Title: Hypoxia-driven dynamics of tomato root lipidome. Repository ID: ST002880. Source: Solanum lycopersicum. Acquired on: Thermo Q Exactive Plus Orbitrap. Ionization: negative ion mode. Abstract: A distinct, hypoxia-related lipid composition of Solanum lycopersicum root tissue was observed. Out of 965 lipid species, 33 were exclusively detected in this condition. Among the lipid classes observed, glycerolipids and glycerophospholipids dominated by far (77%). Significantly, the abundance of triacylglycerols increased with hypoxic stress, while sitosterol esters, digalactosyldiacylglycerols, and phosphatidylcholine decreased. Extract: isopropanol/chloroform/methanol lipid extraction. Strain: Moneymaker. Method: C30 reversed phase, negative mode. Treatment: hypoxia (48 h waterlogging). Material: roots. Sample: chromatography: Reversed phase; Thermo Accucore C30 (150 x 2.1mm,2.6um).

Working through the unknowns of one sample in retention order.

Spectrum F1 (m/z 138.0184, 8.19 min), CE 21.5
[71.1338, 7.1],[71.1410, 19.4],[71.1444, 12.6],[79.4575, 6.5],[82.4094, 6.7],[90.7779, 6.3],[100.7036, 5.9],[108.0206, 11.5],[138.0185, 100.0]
Reads as inorganic or metal-containing ion. A better scan would help confirm this. (p = 0.78)

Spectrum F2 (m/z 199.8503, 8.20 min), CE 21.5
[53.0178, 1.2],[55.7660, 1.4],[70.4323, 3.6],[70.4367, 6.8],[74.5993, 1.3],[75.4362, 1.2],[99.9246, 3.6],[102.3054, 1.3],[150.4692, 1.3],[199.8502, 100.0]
Reads as inorganic or metal-containing ion. A better scan would help confirm this. (p = 0.78)

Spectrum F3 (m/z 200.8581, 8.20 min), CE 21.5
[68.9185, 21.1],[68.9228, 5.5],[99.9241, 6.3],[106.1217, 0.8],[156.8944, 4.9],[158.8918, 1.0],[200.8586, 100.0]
Reads as inorganic or metal-containing ion. (p = 0.80)

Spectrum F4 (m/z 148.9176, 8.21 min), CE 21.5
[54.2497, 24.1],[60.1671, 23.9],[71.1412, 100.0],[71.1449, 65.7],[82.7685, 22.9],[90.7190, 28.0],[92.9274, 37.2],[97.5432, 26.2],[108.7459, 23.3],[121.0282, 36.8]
Reads as inorganic or metal-containing ion. A better scan would help confirm this. (p = 0.78)

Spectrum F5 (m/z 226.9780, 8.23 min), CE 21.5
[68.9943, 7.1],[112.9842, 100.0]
Reads as inorganic or metal-containing ion. A better scan would help confirm this. (p = 0.78)

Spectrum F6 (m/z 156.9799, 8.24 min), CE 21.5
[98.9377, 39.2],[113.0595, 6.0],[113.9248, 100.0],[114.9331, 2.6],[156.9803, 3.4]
Reads as inorganic or metal-containing ion. (p = 0.80)

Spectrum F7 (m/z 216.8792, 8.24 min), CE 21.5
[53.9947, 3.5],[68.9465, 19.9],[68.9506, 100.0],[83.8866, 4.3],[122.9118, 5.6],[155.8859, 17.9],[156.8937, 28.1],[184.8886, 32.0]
Reads as inorganic or metal-containing ion. (p = 0.80)

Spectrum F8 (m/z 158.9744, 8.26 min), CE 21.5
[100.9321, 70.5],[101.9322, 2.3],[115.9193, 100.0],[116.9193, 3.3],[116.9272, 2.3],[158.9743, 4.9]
Reads as inorganic or metal-containing ion. (p = 0.80)
